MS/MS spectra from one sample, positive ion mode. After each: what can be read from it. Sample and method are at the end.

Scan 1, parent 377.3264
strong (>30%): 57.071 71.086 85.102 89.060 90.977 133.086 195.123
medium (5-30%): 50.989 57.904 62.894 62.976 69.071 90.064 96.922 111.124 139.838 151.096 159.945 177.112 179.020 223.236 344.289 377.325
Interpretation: [M+H]+ of C21H44O5; a weak lead is 2-[2-[2-(2-tridecoxyethoxy)ethoxy]ethoxy]ethanol, CCCCCCCCCCCCCOCCOCCOCCOCCO or something close to it. Likely class: Organooxygen compounds. Eluted at 356 s.
Candidates for C21H44O5 [M+H]+, with the chance of each: 2-[2-[2-(2-tridecoxyethoxy)ethoxy]ethoxy]ethanol, CCCCCCCCCCCCCOCCOCCOCCOCCO 0.56; something else 0.44
Fragment ions: m/z 57.071 C4H9+; m/z 69.071 C5H9+; m/z 71.086 C5H11+; m/z 85.102 C6H13+; m/z 151.096 C6H15O4+; m/z 195.123 C8H19O5+; m/z 377.325 C21H45O5+ (precursor)

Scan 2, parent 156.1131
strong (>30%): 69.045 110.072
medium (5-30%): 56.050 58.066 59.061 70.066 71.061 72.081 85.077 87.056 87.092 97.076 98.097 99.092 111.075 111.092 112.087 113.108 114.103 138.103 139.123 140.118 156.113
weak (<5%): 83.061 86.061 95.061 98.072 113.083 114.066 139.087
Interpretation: C7H14N3O+; most likely C7H13N3O as [M+H]+. No structure assigned. Eluted at 458 s.
Fragment ions: m/z 56.050 C3H6N+; m/z 58.066 C3H8N+ loss of C4H6N2O; m/z 59.061 C2H7N2+ loss of C5H7NO; m/z 69.045 C3H5N2+ loss of C4H9NO; m/z 70.066 C4H8N+ loss of C3H6N2O; m/z 71.061 C3H7N2+ loss of C4H7NO; m/z 72.081 C4H10N+ loss of C3H4N2O; m/z 83.061 C4H7N2+ loss of C3H7NO; m/z 85.077 C4H9N2+ loss of C3H5NO; m/z 87.056 C3H7N2O+ loss of C4H7N; m/z 87.092 C4H11N2+ loss of C3H3NO; m/z 97.076 C5H9N2+ loss of C2H5NO; m/z 98.097 C6H12N+ loss of CH2N2O; m/z 99.092 C5H11N2+ loss of C2H3NO; m/z 110.072 C5H8N3+ loss of C2H6O; m/z 111.092 C6H11N2+ loss of CH3NO; m/z 112.087 C5H10N3+ loss of C2H4O; m/z 113.108 C6H13N2+ loss of HNCO; m/z 114.103 C5H12N3+ loss of C2H2O; m/z 138.103 C7H12N3+ loss of H2O; m/z 156.113 C7H14N3O+ (precursor)

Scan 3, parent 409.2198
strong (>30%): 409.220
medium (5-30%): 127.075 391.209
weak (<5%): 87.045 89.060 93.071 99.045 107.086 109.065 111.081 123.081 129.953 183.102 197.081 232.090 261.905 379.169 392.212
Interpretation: Tentative composition C20H34NaO7+. Eluted at 178 s.
Fragment ions: m/z 87.045 C4H7O2+; m/z 89.060 C4H9O2+; m/z 93.071 C7H9+; m/z 99.045 C5H7O2+; m/z 107.086 C8H11+; m/z 109.065 C7H9O+; m/z 111.081 C7H11O+; m/z 123.081 C8H11O+; m/z 127.075 C7H11O2+; m/z 183.102 C10H15O3+; m/z 197.081 C10H13O4+; m/z 409.220 C20H34NaO7+ (precursor)

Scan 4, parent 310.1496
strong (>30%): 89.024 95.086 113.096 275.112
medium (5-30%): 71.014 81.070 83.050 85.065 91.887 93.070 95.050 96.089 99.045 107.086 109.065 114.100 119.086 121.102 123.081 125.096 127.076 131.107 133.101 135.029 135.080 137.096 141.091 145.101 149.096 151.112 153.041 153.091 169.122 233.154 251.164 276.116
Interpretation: Tentative composition C12H24NO8+. Eluted at 177 s.
Fragment ions: m/z 71.014 C3H3O2+; m/z 81.070 C6H9+; m/z 83.050 C5H7O+; m/z 85.065 C5H9O+; m/z 89.024 C3H5O3+; m/z 93.070 C7H9+; m/z 95.050 C6H7O+; m/z 95.086 C7H11+; m/z 99.045 C5H7O2+; m/z 107.086 C8H11+; m/z 109.065 C7H9O+; m/z 113.096 C7H13O+; m/z 119.086 C9H11+; m/z 121.102 C9H13+; m/z 123.081 C8H11O+; m/z 125.096 C8H13O+; m/z 127.076 C7H11O2+; m/z 131.107 C7H15O2+; m/z 133.101 C10H13+; m/z 135.029 C4H7O5+; m/z 135.080 C9H11O+; m/z 137.096 C9H13O+; m/z 141.091 C8H13O2+; m/z 145.101 C11H13+; m/z 149.096 C10H13O+; m/z 151.112 C10H15O+; m/z 153.041 C4H9O6+; m/z 153.091 C9H13O2+; m/z 169.122 C10H17O2+; m/z 275.112 C12H19O7+ loss of H2O + NH3

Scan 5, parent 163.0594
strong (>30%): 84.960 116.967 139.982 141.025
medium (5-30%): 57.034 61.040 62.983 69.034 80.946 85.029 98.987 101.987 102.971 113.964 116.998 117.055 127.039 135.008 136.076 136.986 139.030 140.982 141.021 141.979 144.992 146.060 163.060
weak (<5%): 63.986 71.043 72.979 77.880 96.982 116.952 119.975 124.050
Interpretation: Mass differences fit CH2O2 to 117.055. Low-mass fragments fit 117.055 C5H9O3+, 85.029 C4H5O2+. Formula: undetermined. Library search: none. Eluted at 56 s.

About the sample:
Study organism: Homo sapiens
MS platform: Q Exactive
Study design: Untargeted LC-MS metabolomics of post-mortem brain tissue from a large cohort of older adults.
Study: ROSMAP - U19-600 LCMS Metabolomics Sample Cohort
